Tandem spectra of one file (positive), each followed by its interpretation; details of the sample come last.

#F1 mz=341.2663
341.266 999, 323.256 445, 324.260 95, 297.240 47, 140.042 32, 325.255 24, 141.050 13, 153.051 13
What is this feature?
Best ion formula, uncertain: C20H37O4+. May be an in-source fragment. Estimated probability 0.83. tR 6.8 min.
Peaks:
- 297.240 C18H33O3+ (loss of C2H4O)
- 323.256 C20H35O3+ (loss of H2O)
- 341.266 precursor

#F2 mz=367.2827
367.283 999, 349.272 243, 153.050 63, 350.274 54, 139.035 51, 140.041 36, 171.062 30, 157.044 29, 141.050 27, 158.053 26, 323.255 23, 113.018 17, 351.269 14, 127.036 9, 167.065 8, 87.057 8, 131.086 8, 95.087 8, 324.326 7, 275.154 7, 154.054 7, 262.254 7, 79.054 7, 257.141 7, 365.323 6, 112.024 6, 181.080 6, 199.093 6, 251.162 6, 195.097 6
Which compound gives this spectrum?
Best ion formula, uncertain: C22H39O4+. May be an in-source fragment. tR 7.0 min.

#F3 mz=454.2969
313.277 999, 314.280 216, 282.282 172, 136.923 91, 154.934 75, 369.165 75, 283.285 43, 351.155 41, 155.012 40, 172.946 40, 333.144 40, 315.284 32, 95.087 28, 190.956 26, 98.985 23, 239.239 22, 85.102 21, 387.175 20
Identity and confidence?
Likely the lipid LPE 16:0 (C21H44NO7P, [M+H]+). Estimated probability 0.82. tR 6.5 min.
Peaks:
- 282.282 C18H36NO+
- 313.277 C19H37O3+

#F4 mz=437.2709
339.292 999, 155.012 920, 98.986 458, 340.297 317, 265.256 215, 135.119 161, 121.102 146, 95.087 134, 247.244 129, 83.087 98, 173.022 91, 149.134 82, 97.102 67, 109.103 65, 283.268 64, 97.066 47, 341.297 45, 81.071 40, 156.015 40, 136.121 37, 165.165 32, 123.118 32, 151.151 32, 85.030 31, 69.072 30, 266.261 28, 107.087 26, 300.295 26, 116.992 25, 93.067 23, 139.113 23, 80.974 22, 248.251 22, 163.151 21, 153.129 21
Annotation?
Ion C21H42O7P+, likely [M+H]+ of C21H41O7P; structure open. This scan alone may not settle the call. Estimated probability 0.92. tR 7.2 min.
Peaks:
- 83.087 C6H11+
- 95.087 C7H11+
- 97.066 C6H9O+
- 97.102 C7H13+
- 98.986 H4O4P+
- 121.102 C9H13+
- 149.134 C11H17+
- 247.244 C18H31+
- 339.292 C21H39O3+ (loss of H3PO4)

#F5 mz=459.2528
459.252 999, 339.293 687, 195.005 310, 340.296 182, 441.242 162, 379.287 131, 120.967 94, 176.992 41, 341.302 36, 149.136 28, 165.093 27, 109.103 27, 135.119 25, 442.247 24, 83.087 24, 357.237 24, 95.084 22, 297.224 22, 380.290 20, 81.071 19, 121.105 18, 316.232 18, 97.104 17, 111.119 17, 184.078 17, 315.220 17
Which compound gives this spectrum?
Composition C21H41NaO7P+; not identified further. This scan alone may not settle the call. tR 7.2 min.

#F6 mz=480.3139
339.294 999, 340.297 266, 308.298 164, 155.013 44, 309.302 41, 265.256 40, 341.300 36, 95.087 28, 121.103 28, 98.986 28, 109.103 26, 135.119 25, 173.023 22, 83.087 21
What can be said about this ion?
Composition C23H47NO7P+; not identified further. Much of the strong signal is not assigned to this ion. tR 6.7 min.

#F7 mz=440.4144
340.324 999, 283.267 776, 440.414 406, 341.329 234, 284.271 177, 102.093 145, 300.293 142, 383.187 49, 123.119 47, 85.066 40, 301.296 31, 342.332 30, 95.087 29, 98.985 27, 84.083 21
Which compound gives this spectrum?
Best ion formula, uncertain: C27H54NO3+. This scan alone may not settle the call. tR 7.2 min.

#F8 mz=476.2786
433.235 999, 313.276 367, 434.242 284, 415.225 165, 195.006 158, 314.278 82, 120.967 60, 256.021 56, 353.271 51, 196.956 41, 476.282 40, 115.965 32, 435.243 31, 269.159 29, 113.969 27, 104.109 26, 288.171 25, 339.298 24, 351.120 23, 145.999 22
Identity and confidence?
Tentatively the lipid LPE 16:0 (C21H44NO7P, [M+Na]+). Estimated probability 0.60. tR 6.6 min.
Peaks:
- 120.967 C2H2O4P+
- 313.276 C19H37O3+
- 415.225 C19H37NaO6P+ (loss of C2H7NO)
- 433.235 C19H39NaO7P+ (loss of C2H5N)

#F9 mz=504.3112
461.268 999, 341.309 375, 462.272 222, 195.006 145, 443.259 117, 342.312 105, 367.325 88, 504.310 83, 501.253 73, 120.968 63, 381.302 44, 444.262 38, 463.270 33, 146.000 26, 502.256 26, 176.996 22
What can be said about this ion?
Ion C23H48NNaO7P+, likely [M+Na]+ of C23H48NO7P; structure open. This scan alone may not settle the call. Estimated probability 0.72. tR 7.1 min.
Peaks:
- 120.968 C2H2O4P+
- 341.309 C21H41O3+
- 461.268 C21H43NaO7P+ (loss of C2H5N)
- 504.310 precursor

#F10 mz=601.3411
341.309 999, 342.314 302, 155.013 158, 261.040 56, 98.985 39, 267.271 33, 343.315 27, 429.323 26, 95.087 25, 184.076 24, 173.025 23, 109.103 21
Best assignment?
Composition C27H54O12P+; not identified further. tR 7.0 min.

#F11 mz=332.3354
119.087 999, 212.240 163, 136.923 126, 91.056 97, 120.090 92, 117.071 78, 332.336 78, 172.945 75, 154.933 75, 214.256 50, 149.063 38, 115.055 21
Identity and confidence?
[M]+ of C23H42N; probably dodecyl-[(4-ethylphenyl)methyl]-dimethylazanium, CCCCCCCCCCCC[N+](C)(C)Cc1ccc(CC)cc1 or a near isomer. Estimated probability 0.70. tR 6.8 min.
Peaks:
- 91.056 C7H7+
- 117.071 C9H9+
- 119.087 C9H11+
Chance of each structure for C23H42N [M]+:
- dodecyl-[(4-ethylphenyl)methyl]-dimethylazanium, CCCCCCCCCCCC[N+](C)(C)Cc1ccc(CC)cc1, p=0.70
- none of these, p=0.30

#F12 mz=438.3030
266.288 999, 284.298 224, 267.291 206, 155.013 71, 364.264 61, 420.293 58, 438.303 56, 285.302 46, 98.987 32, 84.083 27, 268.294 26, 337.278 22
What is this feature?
Composition C21H45NO6P+; not identified further. tR 6.7 min.

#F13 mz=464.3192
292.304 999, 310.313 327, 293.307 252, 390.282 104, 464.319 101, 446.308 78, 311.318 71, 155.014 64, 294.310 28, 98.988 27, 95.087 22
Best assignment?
Ion C23H47NO6P+, likely [M+H]+ of C23H46NO6P; structure open. tR 6.9 min.

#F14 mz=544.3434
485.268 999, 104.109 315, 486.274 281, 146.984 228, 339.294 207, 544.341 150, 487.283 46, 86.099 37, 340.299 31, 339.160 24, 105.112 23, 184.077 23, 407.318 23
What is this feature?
Tentatively the lipid LPC 18:1 (C26H52NO7P, [M+Na]+). Estimated probability 0.59. tR 6.8 min.
Peaks:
- 104.109 C5H14NO+
- 146.984 C4H4O4P+
- 485.268 C23H43NaO7P+ (loss of C3H9N)
- 487.283 C23H45NaO7P+ (loss of C3H7N)
- 544.341 precursor

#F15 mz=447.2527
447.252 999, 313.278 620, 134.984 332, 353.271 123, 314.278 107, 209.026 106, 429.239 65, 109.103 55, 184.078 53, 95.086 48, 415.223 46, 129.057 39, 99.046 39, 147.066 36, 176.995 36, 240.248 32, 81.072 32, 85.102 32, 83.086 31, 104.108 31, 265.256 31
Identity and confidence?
Composition C20H41NaO7P+; not identified further. tR 7.3 min.

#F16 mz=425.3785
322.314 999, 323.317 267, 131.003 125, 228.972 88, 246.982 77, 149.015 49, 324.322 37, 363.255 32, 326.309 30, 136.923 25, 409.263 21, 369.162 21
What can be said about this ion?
[M+H]+ of C25H48N2O3; a weak lead is CCCCCCCCC=CCCCCCCCC(=O)NCCC[N+](C)(C)CC(=O)[O-] or something close to it. Estimated probability 0.66. tR 6.8 min.
Peaks:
- 322.314 C21H40NO+
Chance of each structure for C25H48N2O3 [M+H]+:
- CCCCCCCCC=CCCCCCCCC(=O)NCCC[N+](C)(C)CC(=O)[O-], p=0.66
- none of these, p=0.34

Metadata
Source: Homo sapiens
Instrument: maXis
Sample metadata: time: time point 2; extract: methanol; treatment: after tooth brushing; material: saliva
Data set: SEED - Saliva Metabolomics
Tags: SEED, Saliva
